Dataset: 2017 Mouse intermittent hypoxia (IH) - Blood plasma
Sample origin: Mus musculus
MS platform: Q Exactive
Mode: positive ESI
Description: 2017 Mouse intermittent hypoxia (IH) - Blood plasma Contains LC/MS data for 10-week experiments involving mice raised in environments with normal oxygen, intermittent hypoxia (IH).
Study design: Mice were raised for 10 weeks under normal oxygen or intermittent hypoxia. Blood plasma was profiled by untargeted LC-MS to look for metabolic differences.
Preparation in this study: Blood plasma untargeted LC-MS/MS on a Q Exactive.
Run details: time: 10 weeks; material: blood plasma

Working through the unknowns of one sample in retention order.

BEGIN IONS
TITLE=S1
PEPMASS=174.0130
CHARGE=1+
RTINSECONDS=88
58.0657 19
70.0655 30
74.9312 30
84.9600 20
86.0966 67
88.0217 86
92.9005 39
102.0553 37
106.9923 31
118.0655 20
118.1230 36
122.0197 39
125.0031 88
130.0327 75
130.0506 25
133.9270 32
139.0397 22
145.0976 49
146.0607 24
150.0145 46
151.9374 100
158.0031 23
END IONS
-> Unassigned.

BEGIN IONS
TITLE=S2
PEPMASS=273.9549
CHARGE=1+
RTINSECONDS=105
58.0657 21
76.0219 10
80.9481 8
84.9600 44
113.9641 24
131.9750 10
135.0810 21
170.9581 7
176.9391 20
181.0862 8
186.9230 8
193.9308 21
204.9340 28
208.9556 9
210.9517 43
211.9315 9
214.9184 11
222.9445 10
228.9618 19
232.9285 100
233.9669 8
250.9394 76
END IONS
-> Small ions: 58.0657 C3H8N+.

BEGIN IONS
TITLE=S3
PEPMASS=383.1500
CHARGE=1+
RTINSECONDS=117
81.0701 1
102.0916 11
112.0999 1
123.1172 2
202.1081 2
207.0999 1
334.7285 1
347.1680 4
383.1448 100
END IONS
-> Small ions: 123.1172 C9H15+, 102.0916 C5H12NO+, 81.0701 C6H9+.

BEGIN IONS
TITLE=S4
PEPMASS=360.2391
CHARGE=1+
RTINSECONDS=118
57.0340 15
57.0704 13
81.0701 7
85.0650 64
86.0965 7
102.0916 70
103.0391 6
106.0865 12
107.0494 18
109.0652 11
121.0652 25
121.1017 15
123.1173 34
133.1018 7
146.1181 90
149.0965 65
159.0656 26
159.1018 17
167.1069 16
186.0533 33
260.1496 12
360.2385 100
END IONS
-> Ion C18H34NO6+, likely [M+H]+ of C18H33NO6; structure open. A better scan would help confirm this.
Peak assignments: 57.0340 = C3H5O+ | 57.0704 = C4H9+ | 81.0701 = C6H9+ | 85.0650 = C5H9O+ | 86.0965 = C5H12N+ | 102.0916 = C5H12NO+ | 103.0391 = C4H7O3+ | 106.0865 = C4H12NO2+ | 107.0494 = C7H7O+ | 109.0652 = C7H9O+ | 121.0652 = C8H9O+ | 121.1017 = C9H13+ | 123.1173 = C9H15+ | 133.1018 = C10H13+ | 146.1181 = C7H16NO2+ | 149.0965 = C10H13O+ | 159.0656 = C7H11O4+ | 159.1018 = C8H15O3+ | 167.1069 = C10H15O2+ | 186.0533 = C8H10O5+• | 260.1496 = C12H22NO5+ | 360.2385 = precursor

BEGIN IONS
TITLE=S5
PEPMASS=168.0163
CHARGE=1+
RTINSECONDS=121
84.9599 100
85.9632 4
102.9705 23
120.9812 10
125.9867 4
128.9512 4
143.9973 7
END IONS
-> Reads as inorganic or metal-containing ion.

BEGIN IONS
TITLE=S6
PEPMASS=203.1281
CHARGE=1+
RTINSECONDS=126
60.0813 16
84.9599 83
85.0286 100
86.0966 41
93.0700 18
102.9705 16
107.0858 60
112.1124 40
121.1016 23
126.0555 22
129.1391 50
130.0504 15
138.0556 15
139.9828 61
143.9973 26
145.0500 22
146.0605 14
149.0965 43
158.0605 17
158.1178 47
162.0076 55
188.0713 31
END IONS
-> Neutral losses: 3 H2O to 149.0965. Small ions: 158.1178 C8H16NO2+, 145.0500 C6H9O4+, 130.0504 C5H8NO3+, 129.1391 C7H17N2+, 112.1124 C7H14N+, 86.0966 C5H12N+, 85.0286 C4H5O2+, 60.0813 C3H10N+. Possible markers: 86.0966 (leucine or isoleucine immonium), 85.0286 (the acylcarnitine marker).

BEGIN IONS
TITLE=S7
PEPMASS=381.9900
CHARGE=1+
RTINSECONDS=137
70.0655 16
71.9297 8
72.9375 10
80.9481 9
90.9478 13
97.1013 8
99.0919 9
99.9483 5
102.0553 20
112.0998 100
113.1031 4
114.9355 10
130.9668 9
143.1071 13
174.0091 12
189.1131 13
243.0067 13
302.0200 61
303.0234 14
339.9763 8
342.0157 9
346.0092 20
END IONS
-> Small ions: 143.1071 C8H15O2+, 102.0553 C4H8NO2+, 99.0919 C5H11N2+, 97.1013 C7H13+, 70.0655 C4H8N+. Possible markers: 70.0655 (proline immonium).

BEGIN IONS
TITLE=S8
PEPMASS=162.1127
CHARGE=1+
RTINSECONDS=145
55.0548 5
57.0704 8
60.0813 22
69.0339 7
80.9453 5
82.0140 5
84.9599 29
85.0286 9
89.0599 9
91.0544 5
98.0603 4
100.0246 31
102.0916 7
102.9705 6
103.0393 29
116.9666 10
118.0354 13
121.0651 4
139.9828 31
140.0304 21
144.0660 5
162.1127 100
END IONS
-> Composition C7H16NO3+; not identified further.

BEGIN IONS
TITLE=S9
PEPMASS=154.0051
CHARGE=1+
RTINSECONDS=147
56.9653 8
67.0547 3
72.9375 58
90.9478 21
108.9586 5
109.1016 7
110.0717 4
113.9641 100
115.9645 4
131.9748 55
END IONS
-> Reads as inorganic or metal-containing ion.

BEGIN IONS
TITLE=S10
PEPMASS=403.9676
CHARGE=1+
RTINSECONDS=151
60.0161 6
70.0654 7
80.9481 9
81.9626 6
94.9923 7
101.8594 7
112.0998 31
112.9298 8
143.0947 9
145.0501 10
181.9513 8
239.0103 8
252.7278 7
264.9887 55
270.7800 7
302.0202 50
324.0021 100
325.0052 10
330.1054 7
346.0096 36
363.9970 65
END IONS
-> Neutral losses: HPO3 to 324.0021. Small ions: 145.0501 C6H9O4+, 70.0654 C4H8N+.

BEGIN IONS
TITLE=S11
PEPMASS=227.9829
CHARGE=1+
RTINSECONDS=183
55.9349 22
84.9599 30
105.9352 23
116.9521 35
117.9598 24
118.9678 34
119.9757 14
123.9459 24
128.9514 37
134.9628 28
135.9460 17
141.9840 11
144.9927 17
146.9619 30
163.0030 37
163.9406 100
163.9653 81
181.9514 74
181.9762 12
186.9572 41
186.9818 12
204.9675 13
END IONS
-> Reads as inorganic or metal-containing ion.

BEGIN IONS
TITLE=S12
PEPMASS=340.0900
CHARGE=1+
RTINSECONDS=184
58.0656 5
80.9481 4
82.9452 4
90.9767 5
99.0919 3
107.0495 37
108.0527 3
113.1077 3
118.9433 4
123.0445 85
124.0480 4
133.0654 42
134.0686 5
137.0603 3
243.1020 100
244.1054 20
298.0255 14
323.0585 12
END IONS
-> Small ions: 123.0445 C7H7O2+, 107.0495 C7H7O+.

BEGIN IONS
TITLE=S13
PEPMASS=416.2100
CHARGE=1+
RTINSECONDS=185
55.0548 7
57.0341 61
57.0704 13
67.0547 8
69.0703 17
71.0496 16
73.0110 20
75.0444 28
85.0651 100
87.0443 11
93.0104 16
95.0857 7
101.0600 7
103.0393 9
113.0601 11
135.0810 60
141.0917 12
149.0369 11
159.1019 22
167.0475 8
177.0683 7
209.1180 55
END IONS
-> Small ions: 159.1019 C8H15O3+, 141.0917 C8H13O2+, 135.0810 C9H11O+, 113.0601 C6H9O2+, 103.0393 C4H7O3+, 101.0600 C5H9O2+, 95.0857 C7H11+, 87.0443 C4H7O2+, 85.0651 C5H9O+, 75.0444 C3H7O2+, 71.0496 C4H7O+, 69.0703 C5H9+, 67.0547 C5H7+, 57.0704 C4H9+, 57.0341 C3H5O+, 55.0548 C4H7+.

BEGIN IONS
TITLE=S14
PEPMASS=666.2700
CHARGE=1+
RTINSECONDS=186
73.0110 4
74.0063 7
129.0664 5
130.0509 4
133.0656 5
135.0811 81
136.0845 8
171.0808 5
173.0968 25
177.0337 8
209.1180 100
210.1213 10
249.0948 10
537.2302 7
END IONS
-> Small ions: 135.0811 C9H11O+, 129.0664 C5H9N2O2+.

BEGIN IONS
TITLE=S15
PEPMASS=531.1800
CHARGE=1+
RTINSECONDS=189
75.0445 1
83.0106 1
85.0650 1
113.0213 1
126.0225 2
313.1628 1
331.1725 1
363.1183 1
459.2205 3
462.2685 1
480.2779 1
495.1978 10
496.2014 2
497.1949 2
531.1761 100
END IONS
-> Small ions: 85.0650 C5H9O+, 75.0445 C3H7O2+.
